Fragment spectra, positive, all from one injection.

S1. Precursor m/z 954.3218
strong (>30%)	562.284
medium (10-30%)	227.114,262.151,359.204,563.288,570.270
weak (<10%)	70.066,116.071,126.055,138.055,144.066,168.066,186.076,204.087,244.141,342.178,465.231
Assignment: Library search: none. Formula: undetermined. Low-mass fragments fit 116.071 C5H10NO2+. Elutes at 60 s.

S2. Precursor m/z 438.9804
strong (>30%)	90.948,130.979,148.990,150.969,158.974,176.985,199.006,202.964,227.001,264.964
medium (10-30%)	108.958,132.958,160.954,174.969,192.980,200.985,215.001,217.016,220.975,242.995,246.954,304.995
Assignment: Likely inorganic or metal-containing ion. Estimated probability 0.80. Elutes at 65 s.

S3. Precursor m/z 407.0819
strong (>30%)	69.034 [C4H5O+],87.044 [C4H7O2+],129.018 [C5H5O4+],155.034 [C7H7O4+],215.017,215.055 [C9H11O6+]
medium (10-30%)	111.008 [C5H3O3+],157.013 [C6H5O5+],197.045 [C9H9O5+],243.050 [C10H11O7+],261.061 [C10H13O8+]
weak (<10%)	68.998 [C3HO2+],105.055 [C4H9O3+],115.039 [C5H7O3+],139.003,147.029 [C5H7O5+],171.065,173.045 [C7H9O5+],216.020,233.066 [C9H13O7+],279.071,329.051
Assignment: C15H19O13+; most likely C15H18O13 as [M+H]+. No structure assigned. Estimated probability 0.80. Elutes at 86 s.

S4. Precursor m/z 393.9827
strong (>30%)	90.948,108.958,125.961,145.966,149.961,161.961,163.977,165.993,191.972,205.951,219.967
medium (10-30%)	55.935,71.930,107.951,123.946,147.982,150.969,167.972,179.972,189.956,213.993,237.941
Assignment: Likely inorganic or metal-containing ion. Estimated probability 0.80. Elutes at 64 s.

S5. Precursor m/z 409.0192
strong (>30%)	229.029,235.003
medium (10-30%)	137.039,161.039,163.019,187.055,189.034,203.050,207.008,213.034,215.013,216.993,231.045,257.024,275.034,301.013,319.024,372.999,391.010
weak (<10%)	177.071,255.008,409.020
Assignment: Likely metal adduct ion. Estimated probability 0.76. Elutes at 62 s.

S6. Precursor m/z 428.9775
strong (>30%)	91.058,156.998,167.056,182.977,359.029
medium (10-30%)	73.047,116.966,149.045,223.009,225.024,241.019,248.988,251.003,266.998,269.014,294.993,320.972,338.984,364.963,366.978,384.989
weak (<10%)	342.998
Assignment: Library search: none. Formula: undetermined. Neutral losses: CO2 to 384.989, CH2O2 + H2O to 364.963. Elutes at 68 s.

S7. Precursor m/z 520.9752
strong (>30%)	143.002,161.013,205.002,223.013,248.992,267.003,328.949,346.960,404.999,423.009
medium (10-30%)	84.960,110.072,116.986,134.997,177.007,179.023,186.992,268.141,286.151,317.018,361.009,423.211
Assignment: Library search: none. Formula: undetermined. Low-mass fragments fit 110.072 C5H8N3+. Commonly read as 110.072 (histidine immonium), though other structures fit. Elutes at 69 s.

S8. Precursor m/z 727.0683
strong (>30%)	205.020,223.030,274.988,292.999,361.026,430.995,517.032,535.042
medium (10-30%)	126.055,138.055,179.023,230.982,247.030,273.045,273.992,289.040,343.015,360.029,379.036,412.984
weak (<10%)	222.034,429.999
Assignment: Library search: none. Formula: undetermined. Low-mass fragments fit 126.055 C6H8NO2+. Elutes at 62 s.

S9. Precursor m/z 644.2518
strong (>30%)	84.045 [C4H6NO+],101.071 [C4H9N2O+],240.098 [C10H14N3O4+],241.082 [C10H13N2O5+],258.109 [C10H16N3O5+],259.093 [C10H15N2O6+],276.119 [C10H18N3O6+],369.141 [C15H21N4O7+]
medium (10-30%)	129.066 [C5H9N2O2+],130.050 [C5H8NO3+],148.061 [C5H10NO4+],195.077 [C9H11N2O3+],213.087 [C9H13N2O4+],223.072 [C10H11N2O4+],257.125 [C10H17N4O4+],351.131 [C15H19N4O6+],352.115,386.168 [C15H24N5O7+],387.152 [C15H23N4O8+],497.200
weak (<10%)	102.055 [C4H8NO2+],146.093 [C5H12N3O2+]
Assignment: Ion formula probably C25H38N7O13+. Estimated probability 0.77. Elutes at 78 s.

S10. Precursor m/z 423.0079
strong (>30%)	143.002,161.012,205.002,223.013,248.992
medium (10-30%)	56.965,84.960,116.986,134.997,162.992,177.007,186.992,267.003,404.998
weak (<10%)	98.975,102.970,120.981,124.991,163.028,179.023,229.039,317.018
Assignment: Likely metal adduct ion. Estimated probability 0.62. Elutes at 64 s.

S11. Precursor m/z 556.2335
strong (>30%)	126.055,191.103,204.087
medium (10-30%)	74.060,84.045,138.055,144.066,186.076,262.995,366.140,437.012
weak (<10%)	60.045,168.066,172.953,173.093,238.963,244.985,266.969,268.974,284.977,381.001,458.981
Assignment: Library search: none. Formula: undetermined. Low-mass fragments fit 173.093 C7H13N2O3+, 168.066 C8H10NO3+, 144.066 C6H10NO3+, 126.055 C6H8NO2+, 84.045 C4H6NO+, 74.060 C3H8NO+. Commonly read as 84.045 (glutamate or glutamine fragment), though other structures fit. Elutes at 55 s.

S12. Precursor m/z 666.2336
strong (>30%)	537.192 [C20H30N6NaO10+],666.236 [C25H37N7NaO13+ precursor]
medium (10-30%)	123.053 [C4H8N2NaO+],263.064 [C10H12N2NaO5+],297.117,391.123,408.150,409.134,426.160
weak (<10%)	151.048 [C5H8N2NaO2+],152.032,169.059 [C5H10N2NaO3+],215.017,235.069 [C9H12N2NaO4+],251.112,279.107 [C10H16N4NaO4+],280.090 [C10H15N3NaO5+],363.128,392.107 [C15H19N3NaO8+],491.187,492.171,519.182
Assignment: Ion formula probably C25H37N7NaO13+. Estimated probability 0.79. Elutes at 79 s.

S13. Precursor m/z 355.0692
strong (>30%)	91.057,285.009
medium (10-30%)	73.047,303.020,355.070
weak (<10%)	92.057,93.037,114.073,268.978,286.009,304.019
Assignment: Likely siloxane background ion. Estimated probability 0.95. Elutes at 24 s.

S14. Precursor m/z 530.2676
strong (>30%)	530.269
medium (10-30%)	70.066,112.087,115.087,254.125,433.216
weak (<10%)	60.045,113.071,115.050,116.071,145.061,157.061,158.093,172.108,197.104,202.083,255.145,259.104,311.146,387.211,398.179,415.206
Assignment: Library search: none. Tentative formulas, best first: C19H40N5O12+ (score 0.18, explains 100%). Low-mass fragments fit 172.108 C7H14N3O2+, 158.093 C6H12N3O2+, 157.061 C6H9N2O3+, 145.061 C5H9N2O3+, 116.071 C5H10NO2+, 115.087 C5H11N2O+, 115.050 C4H7N2O2+, 113.071 C5H9N2O+, 112.087 C5H10N3+, 70.066 C4H8N+, 60.045 C2H6NO+. Commonly read as 70.066 (proline immonium), though other structures fit. Elutes at 74 s.

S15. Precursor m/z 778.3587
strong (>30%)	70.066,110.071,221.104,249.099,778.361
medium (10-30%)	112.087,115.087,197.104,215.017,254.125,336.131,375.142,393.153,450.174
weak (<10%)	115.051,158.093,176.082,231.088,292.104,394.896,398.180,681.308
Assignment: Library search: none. Formula: undetermined. Low-mass fragments fit 158.093 C6H12N3O2+, 115.087 C5H11N2O+, 115.051 C4H7N2O2+, 112.087 C5H10N3+, 110.071 C5H8N3+, 70.066 C4H8N+. Commonly read as 110.071 (histidine immonium), 70.066 (proline immonium), though other structures fit. Elutes at 75 s.

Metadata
Sample origin: Micrurus alleni
MS platform: Q Exactive
Preparation in this study: Venom analysed by top-down LC-MS/MS on a Q Exactive, either native or after disulfide reduction.
Sample metadata: treatment: native (no reduction); material: venom
Project: Micrurus Top-down Venom Proteomics
